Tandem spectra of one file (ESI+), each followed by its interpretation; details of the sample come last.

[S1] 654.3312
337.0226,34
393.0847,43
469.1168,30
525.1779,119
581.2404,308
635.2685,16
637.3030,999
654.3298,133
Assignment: [M+NH4]+ of C33H50O8P2; best candidate, uncertain: CC(C)(C)c1ccc(OP2(=O)OCC3(CO2)COP(=O)(Oc2ccc(C(C)(C)C)cc2C(C)(C)C)OC3)c(C(C)(C)C)c1. Retention 2.5 min.
Structure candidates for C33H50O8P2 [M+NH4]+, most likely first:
- CC(C)(C)c1ccc(OP2(=O)OCC3(CO2)COP(=O)(Oc2ccc(C(C)(C)C)cc2C(C)(C)C)OC3)c(C(C)(C)C)c1 (63%)
- other (37%)
Fragment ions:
- 654.3298 = C33H54NO8P2+ (precursor)
- 637.3030 = C33H51O8P2+
- 581.2404 = C29H43O8P2+
- 525.1779 = C25H35O8P2+
- 393.0847 = C15H23O8P2+

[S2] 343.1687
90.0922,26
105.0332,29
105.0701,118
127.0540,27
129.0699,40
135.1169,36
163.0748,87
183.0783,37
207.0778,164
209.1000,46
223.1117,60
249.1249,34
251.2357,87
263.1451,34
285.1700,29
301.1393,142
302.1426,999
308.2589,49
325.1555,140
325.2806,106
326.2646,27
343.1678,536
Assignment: Candidate ion formulas, none certain: C16H27N2O4S+, score 0.51. The first would be C16H26N2O4S as [M+H]+. Under C16H27N2O4S+: peaks explained: 325.1555 C16H25N2O3S+, 302.1426 C14H24NO4S+, 223.1117 C8H19N2O3S+, 209.1000 C12H17OS+, 163.0748 C10H11O2+, 129.0699 C10H9+, 105.0701 C8H9+. Retention 2.4 min.

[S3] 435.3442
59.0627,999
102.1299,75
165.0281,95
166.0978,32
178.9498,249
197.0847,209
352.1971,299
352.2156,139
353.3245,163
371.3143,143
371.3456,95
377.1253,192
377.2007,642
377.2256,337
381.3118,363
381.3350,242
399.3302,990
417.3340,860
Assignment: Precursor loses H2O to 417.3340, 3 H2O to 381.3118. Retention 2.2 min.

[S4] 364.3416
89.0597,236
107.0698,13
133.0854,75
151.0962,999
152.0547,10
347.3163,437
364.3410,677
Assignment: [M+NH4]+ of C20H42O4; probably 2-[2-(2-tetradecoxyethoxy)ethoxy]ethanol, CCCCCCCCCCCCCCOCCOCCOCCO or a near isomer. Class: Organooxygen compounds. Retention 2.7 min.
Structure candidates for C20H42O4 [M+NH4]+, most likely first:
- 2-[2-(2-tetradecoxyethoxy)ethoxy]ethanol, CCCCCCCCCCCCCCOCCOCCOCCO (72%)
- other (28%)
Fragment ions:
- 364.3410 = C20H46NO4+ (precursor)
- 347.3163 = C20H43O4+
- 151.0962 = C6H15O4+

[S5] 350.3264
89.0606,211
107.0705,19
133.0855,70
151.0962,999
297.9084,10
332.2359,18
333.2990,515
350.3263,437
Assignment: [M+NH4]+ of C19H40O4; a weak lead is 2-[2-(2-tridecoxyethoxy)ethoxy]ethanol, CCCCCCCCCCCCCOCCOCCOCCO or something close to it. Class: Organooxygen compounds. Retention 2.3 min.
Structure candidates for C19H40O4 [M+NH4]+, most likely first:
- 2-[2-(2-tridecoxyethoxy)ethoxy]ethanol, CCCCCCCCCCCCCOCCOCCOCCO (51%)
- other (49%)
Fragment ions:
- 350.3263 = C19H44NO4+ (precursor)
- 333.2990 = C19H41O4+
- 151.0962 = C6H15O4+

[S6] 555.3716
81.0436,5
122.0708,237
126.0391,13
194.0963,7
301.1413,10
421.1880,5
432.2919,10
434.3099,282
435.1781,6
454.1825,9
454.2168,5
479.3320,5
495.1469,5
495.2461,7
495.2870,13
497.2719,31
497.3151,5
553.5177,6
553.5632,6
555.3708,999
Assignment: Ion formula probably C32H51N4O2S+. Class: Diazines. Retention 2.3 min.
Structure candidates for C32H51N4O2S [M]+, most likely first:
- CCCCCC=CCC=CCCCCCCCCCC(=O)OCCc1sc[n+](Cc2cnc(C)nc2N)c1C (in silico) (11%)
- CCCCCC=CCC=CCCCCCCCCCC(=O)Nc1nc(C)ncc1C[n+]1csc(CCO)c1C (in silico) (4%)
- other (85%)
Fragment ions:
- 555.3708 = C32H51N4O2S+ (precursor)
- 434.3099 = C26H44NO2S+
- 122.0708 = C6H8N3+

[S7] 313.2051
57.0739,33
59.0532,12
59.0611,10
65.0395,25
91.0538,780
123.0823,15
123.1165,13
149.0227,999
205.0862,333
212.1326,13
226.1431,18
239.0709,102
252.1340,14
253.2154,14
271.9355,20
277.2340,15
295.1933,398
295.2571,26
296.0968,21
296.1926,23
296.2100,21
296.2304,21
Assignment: Precursor loses H2O to 295.1933. Low-mass fragments fit 91.0538 C7H7+. Retention 2.3 min.

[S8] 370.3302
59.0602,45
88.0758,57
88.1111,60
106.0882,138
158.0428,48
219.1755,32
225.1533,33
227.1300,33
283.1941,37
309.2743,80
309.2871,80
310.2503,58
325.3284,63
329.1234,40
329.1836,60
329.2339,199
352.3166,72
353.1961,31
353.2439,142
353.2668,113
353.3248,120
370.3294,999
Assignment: The ion is C22H44NO3+. A better scan would help confirm this. Retention 2.5 min.

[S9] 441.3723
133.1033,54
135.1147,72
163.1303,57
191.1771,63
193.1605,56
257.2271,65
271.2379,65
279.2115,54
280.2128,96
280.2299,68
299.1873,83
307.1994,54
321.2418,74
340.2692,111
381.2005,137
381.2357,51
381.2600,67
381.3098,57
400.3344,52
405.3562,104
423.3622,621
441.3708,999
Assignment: The ion is C30H49O2+. Retention 2.3 min.

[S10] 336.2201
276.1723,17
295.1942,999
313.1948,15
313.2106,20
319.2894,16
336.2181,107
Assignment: Candidate ion formulas, none certain: C19H31ClN3+, score 0.35; C16H34NO4S+, score 0.28. Retention 2.3 min.

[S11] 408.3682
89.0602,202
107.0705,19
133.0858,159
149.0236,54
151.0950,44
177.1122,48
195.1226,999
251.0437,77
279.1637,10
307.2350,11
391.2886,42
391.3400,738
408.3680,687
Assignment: [M+NH4]+ of C22H46O5; a weak lead is 2-[2-[2-(2-tetradecoxyethoxy)ethoxy]ethoxy]ethanol, CCCCCCCCCCCCCCOCCOCCOCCOCCO or something close to it. Class: Organooxygen compounds. Retention 2.6 min.
Structure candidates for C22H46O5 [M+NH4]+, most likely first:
- 2-[2-[2-(2-tetradecoxyethoxy)ethoxy]ethoxy]ethanol, CCCCCCCCCCCCCCOCCOCCOCCOCCO (51%)
- other (49%)
Fragment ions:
- 408.3680 = C22H50NO5+ (precursor)
- 391.3400 = C22H47O5+
- 195.1226 = C8H19O5+

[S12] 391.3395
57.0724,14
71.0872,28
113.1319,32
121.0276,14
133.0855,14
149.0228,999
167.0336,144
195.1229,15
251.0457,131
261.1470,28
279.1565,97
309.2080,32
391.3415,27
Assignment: Ion formula probably C22H47O5+. This ion alone may not settle the call. Retention 2.6 min.

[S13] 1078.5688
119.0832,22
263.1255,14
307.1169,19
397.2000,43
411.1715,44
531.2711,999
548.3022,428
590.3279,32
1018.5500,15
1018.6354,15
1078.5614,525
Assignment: Ion formula probably C66H80NO12+. This ion alone may not settle the call. Much of the strong signal is not assigned to this ion. Retention 2.2 min.

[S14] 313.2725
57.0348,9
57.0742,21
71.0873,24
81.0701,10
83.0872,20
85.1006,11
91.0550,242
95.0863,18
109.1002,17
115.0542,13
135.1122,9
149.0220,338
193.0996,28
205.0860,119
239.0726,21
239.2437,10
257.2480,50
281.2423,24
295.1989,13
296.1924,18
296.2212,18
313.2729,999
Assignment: The ion is C19H37O3+. Retention 2.6 min.

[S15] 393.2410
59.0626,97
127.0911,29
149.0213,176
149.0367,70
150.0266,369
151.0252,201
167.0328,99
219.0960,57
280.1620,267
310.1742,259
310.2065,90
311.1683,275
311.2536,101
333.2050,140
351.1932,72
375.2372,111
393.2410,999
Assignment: Ion formula probably C21H38KO4+. This ion alone may not settle the call. Retention 2.3 min.

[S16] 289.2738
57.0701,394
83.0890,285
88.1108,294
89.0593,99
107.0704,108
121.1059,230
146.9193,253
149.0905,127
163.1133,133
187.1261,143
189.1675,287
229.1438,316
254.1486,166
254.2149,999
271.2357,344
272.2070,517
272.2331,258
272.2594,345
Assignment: Ion formula probably C17H37O3+. This ion alone may not settle the call. Retention 2.4 min.

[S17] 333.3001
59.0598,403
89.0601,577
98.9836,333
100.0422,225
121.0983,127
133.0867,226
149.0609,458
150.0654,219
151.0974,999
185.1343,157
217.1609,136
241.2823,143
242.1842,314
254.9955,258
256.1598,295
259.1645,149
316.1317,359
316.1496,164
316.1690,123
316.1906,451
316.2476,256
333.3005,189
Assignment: Ion formula probably C19H41O4+. Retention 2.2 min.

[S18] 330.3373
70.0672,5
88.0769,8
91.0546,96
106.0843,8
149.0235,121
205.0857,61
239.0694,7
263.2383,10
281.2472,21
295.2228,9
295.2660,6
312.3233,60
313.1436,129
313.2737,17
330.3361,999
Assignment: Ion formula probably C20H44NO2+. Retention 2.5 min.

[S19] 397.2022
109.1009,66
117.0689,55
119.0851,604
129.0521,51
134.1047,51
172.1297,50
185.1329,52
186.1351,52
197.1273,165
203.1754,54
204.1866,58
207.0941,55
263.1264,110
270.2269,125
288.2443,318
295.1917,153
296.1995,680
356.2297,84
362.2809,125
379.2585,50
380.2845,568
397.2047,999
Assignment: Low-mass fragments fit 119.0851 C9H11+, 109.1009 C8H13+. Retention 2.2 min.

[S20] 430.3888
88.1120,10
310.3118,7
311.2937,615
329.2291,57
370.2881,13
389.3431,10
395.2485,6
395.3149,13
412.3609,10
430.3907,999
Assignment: Candidate ion formulas, none certain: C25H52NO4+, score 0.70. Retention 2.4 min.

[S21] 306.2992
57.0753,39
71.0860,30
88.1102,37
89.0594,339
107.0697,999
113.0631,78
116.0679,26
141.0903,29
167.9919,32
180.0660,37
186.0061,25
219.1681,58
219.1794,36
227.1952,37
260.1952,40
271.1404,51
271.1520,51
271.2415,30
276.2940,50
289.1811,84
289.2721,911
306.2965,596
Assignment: Precursor loses NH3 to 289.2721. Low-mass fragments fit 107.0697 C4H11O3+, 89.0594 C4H9O2+. Retention 2.4 min.

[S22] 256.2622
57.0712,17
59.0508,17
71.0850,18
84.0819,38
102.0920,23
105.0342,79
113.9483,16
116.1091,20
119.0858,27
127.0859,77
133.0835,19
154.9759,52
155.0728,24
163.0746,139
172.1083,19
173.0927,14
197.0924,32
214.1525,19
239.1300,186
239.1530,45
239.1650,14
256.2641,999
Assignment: Ion formula probably C16H34NO+. This spectrum alone may not be enough to confirm it. Retention 2.5 min.

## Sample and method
Organism: Homo sapiens
This injection: dose: 200 µM oleate for 24 h; strain: HuH-7_Lok; genotype: PPP1R3B knockdown (shRNA); medium: delipidated serum DMEM; treatment: BSA-oleate; material: HuH-7_Lok liver cell line cells
Dataset: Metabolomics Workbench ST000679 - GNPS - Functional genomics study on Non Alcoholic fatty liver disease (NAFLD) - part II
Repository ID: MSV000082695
